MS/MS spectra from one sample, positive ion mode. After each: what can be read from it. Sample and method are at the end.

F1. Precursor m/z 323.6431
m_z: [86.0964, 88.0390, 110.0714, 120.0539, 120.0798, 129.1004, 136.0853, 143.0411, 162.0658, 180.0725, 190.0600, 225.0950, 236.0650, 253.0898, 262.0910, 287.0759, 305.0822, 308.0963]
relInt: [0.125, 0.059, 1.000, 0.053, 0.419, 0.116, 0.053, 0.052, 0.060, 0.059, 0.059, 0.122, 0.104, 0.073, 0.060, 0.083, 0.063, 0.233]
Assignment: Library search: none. No formula scored well. Fragments with one fitting formula: 88.0390 C3H6NO2+, 86.0964 C5H12N+. RT 3.6 min.

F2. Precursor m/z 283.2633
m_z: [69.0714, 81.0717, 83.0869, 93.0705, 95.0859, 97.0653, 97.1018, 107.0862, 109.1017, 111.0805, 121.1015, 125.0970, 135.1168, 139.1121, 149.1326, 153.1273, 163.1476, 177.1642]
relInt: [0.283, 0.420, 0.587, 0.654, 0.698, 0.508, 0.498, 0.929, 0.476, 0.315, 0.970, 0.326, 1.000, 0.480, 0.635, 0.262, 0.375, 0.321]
assignment: [null, null, null, "C7H9+ (loss of C11H26O2)", "C7H11+ (loss of C11H24O2)", "C6H9O+ (loss of C12H26O)", "C7H13+ (loss of C11H22O2)", "C8H11+ (loss of C10H24O2)", "C8H13+ (loss of C10H22O2)", "C7H11O+ (loss of C11H24O)", "C9H13+ (loss of C9H22O2)", "C8H13O+ (loss of C10H22O)", "C10H15+ (loss of C8H20O2)", "C9H15O+ (loss of C9H20O)", "C11H17+ (loss of C7H18O2)", "C10H17O+ (loss of C8H18O)", null, null]
Assignment: Ion C18H35O2+, likely [M+H]+ of C18H34O2; structure open. Likely class: Fatty Acyls. RT 7.6 min.

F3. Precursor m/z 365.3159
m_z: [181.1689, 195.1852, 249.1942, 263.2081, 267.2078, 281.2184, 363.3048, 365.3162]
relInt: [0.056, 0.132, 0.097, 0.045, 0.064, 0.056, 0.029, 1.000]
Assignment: The ion is C22H41N2O2+. A better scan would help confirm this. RT 7.1 min.

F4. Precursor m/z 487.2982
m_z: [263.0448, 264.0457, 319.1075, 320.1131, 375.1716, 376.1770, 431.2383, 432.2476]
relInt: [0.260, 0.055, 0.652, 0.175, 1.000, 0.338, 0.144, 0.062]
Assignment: Best ion formula, uncertain: C29H44O4P+. A better scan would help confirm this. RT 8.0 min.

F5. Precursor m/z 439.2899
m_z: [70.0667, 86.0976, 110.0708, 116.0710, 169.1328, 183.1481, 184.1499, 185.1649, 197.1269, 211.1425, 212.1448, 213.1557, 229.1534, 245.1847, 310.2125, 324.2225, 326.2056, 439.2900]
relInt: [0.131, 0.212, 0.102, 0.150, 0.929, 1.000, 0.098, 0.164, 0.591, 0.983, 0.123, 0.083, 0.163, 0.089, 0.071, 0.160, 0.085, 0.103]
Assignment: The ion is C22H39N4O5+. A better scan would help confirm this. RT 3.9 min.

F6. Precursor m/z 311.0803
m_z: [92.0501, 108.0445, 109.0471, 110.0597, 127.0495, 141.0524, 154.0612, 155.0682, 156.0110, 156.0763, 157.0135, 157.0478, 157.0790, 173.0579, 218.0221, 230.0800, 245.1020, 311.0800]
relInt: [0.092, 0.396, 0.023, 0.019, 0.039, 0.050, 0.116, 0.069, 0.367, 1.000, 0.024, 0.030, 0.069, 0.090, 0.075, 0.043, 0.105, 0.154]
assignment: ["C6H6N+ from *c1ccc(N)cc1", "C6H6NO+", null, null, null, null, "C6H8N3O2+ from *Nc1cc(OC)nc(OC)n1", null, "C6H6NO2S+ from *S(=O)(=O)c1ccc(N)cc1", "C6H10N3O2+ from *Nc1cc(OC)nc(OC)n1", null, null, null, null, "C6H8N3O4S+ from *S(=O)(=O)Nc1cc(OC)nc(OC)n1", null, null, "C12H15N4O4S+ precursor"]
Assignment: [M+H]+ of C12H14N4O4S, probably Sulfadimethoxine, COc1cc(NS(=O)(=O)c2ccc(N)cc2)nc(OC)n1. Likely class: Benzene and substituted derivatives. RT 4.3 min.
Ranked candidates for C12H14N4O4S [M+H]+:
Sulfadimethoxine, COc1cc(NS(=O)(=O)c2ccc(N)cc2)nc(OC)n1: 0.79
sulphamoprine, COc1cc(OC)nc(NS(=O)(=O)c2ccc(N)cc2)n1: 0.09
Sulfadoxine, COc1ncnc(NS(=O)(=O)c2ccc(N)cc2)c1OC: 0.05
something else: 0.07

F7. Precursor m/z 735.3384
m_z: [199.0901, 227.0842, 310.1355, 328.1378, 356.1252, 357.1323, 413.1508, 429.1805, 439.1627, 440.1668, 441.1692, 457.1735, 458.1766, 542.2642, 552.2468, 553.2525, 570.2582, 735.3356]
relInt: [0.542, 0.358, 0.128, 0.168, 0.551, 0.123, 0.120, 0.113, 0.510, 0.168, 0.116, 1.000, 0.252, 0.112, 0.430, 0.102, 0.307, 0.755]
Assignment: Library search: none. No formula scored well. RT 4.3 min.

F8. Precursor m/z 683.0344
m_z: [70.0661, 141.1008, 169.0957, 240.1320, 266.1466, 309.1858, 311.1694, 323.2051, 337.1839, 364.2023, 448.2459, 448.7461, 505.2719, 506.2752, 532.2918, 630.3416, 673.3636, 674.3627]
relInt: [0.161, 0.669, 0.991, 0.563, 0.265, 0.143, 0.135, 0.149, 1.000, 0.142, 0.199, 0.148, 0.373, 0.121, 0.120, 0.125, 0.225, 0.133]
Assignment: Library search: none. No formula scored well. Fragments with one fitting formula: 70.0661 C4H8N+. Often a marker: 70.0661 (proline immonium); isomers are possible. RT 3.3 min.

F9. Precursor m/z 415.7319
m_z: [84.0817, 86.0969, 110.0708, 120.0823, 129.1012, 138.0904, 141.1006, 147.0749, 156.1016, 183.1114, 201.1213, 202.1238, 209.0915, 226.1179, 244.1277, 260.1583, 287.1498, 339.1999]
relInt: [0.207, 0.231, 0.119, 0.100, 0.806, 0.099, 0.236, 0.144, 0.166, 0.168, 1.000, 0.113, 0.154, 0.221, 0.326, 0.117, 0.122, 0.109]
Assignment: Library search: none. No formula scored well. Fragments with one fitting formula: 110.0708 C5H8N3+, 86.0969 C5H12N+, 84.0817 C5H10N+. Often a marker: 86.0969 (leucine or isoleucine immonium), 84.0817 (lysine or pipecolate immonium); isomers are possible. RT 3.5 min.

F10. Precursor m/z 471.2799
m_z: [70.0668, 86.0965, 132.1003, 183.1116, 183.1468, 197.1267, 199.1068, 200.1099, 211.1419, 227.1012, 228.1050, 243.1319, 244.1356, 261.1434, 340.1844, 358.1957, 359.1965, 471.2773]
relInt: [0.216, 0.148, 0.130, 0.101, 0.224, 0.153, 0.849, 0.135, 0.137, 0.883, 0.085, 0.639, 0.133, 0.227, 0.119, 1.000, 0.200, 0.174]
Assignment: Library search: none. No formula scored well. Fragments with one fitting formula: 86.0965 C5H12N+. RT 3.8 min.

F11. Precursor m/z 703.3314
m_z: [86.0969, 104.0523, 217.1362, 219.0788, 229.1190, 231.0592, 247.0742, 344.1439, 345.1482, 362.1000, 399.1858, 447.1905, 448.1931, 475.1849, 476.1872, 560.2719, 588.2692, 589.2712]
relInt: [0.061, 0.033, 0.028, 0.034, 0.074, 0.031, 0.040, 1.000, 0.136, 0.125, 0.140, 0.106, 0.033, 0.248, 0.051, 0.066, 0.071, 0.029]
assignment: ["C5H12N+", null, null, null, null, null, null, null, null, null, null, null, null, null, null, "C27H38N5O8+ (loss of C3H13NO3S)", null, null]
Assignment: Ion C30H51N6O11S+, likely [M+H]+ of C30H50N6O11S; structure open. RT 3.9 min.

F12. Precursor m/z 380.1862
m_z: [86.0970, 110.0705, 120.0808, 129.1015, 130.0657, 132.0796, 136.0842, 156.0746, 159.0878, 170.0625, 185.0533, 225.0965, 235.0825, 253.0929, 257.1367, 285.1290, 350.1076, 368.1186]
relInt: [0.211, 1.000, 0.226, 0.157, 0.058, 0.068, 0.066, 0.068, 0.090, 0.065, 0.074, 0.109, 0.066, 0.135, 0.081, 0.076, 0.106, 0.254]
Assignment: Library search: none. No formula scored well. Fragments with one fitting formula: 130.0657 C9H8N+, 120.0808 C8H10N+, 110.0705 C5H8N3+, 86.0970 C5H12N+. Often a marker: 120.0808 (phenylalanine immonium), 110.0705 (histidine immonium), 86.0970 (leucine or isoleucine immonium); isomers are possible. RT 3.8 min.

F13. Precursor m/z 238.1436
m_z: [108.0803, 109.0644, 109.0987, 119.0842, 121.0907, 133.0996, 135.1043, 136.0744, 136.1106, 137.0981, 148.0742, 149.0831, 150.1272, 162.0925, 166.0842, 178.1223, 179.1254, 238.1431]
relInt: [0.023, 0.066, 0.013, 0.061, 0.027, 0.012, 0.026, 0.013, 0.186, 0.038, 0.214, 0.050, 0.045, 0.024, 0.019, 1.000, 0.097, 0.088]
assignment: [null, "C7H9O+ (loss of C6H11NO2)", null, null, null, null, null, null, null, null, null, null, "C10H16N+ (loss of C3H4O3)", null, null, "C11H16NO+ (loss of C2H4O2)", null, "C13H20NO3+ precursor"]
Assignment: Ion C13H20NO3+, likely [M+H]+ of C13H19NO3; structure open. A better scan would help confirm this. RT 5.4 min.

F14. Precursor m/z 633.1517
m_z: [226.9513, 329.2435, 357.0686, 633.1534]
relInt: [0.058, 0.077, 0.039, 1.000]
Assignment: Likely siloxane background ion. A better scan would help confirm this. RT 9.5 min.

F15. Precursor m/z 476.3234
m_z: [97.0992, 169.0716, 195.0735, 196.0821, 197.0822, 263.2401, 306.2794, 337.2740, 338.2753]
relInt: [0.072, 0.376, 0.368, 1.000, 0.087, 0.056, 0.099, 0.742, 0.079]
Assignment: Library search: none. Formula candidates: C24H46NO8+ (82% of fragment height). RT 6.7 min.

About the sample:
Source given for the study: food metagenome
Mass spectrometer: maXis
Run details: extract: ethanol; method: C18 reversed-phase UHPLC, maXis Impact, positive mode; material: beef
Project: Sytem wide MS class 2018 FoodOmics - Full
